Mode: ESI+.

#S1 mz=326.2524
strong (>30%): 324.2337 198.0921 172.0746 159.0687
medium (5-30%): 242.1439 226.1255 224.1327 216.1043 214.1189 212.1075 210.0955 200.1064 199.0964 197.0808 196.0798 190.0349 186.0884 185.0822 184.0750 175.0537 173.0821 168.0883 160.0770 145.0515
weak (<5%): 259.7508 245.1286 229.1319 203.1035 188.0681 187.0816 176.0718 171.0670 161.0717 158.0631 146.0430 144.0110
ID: Ion C22H32NO+, likely [M+H]+ of C22H31NO; structure open. Likely class: Quinolines and derivatives. This scan alone may not settle the call. (p = 0.91). Eluted at 310 s.
Assigned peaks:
  212.1075 C14H14NO+ (loss of C8H18)
  200.1064 C13H14NO+ (loss of C9H18)
  198.0921 C13H12NO+ (loss of C9H20)
  184.0750 C12H10NO+ (loss of C10H22)
  172.0746 C11H10NO+ (loss of C11H22)
  160.0770 C10H10NO+ (loss of C12H22)
Ranked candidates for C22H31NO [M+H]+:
  0.30 2-[(E)-tridec-4-enyl]-1H-quinolin-4-one, CCCCCCCCC=CCCCc1cc(=O)c2ccccc2[nH]1
  0.04 3-[(E)-dodec-1-enyl]-2-methyl-1H-quinolin-4-one, CCCCCCCCCCC=Cc1c(C)[nH]c2ccccc2c1=O
  0.66 something else

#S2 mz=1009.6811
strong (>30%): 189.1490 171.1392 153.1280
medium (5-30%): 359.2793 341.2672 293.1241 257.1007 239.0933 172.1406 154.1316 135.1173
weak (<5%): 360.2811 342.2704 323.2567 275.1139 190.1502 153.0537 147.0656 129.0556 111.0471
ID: [2M+H]+ of C26H48O9; a weak lead is Rha-C10-C10, CCCCCCCC(CC(=O)O)OC(=O)CC(CCCCCCC)OC1OC(C)C(O)C(O)C1O or something close to it. This ion alone may not settle the call. (p = 0.53). Eluted at 318 s.
Assigned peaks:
  359.2793 C20H39O5+
  341.2672 C20H37O4+
  293.1241 C12H21O8+
  257.1007 C12H17O6+
  239.0933 C12H15O5+
  189.1490 C10H21O3+
  171.1392 C10H19O2+
  153.1280 C10H17O+
  135.1173 C10H15+

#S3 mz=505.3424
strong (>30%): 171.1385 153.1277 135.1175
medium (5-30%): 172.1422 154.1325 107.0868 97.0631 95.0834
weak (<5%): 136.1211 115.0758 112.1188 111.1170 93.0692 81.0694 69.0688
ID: [M+H]+ of C26H48O9; probably Rha-C10-C10, CCCCCCCC(CC(=O)O)OC(=O)CC(CCCCCCC)OC1OC(C)C(O)C(O)C1O or a near isomer. Likely class: Fatty Acyls. (p = 0.80). Eluted at 318 s.
Assigned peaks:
  171.1385 C10H19O2+
  153.1277 C10H17O+
  135.1175 C10H15+
  111.1170 C8H15+
  107.0868 C8H11+
  97.0631 C6H9O+
Ranked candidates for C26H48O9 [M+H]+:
  0.80 Rha-C10-C10, CCCCCCCC(CC(=O)O)OC(=O)CC(CCCCCCC)OC1OC(C)C(O)C(O)C1O
  0.20 something else

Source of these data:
Organism: Pseudomonas aeruginosa
Instrument: microTOF LC
Genotype: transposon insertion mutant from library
Extract: ethyl acetate/methanol
Strain: PA14
Study: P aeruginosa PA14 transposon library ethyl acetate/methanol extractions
Tags: proteomics
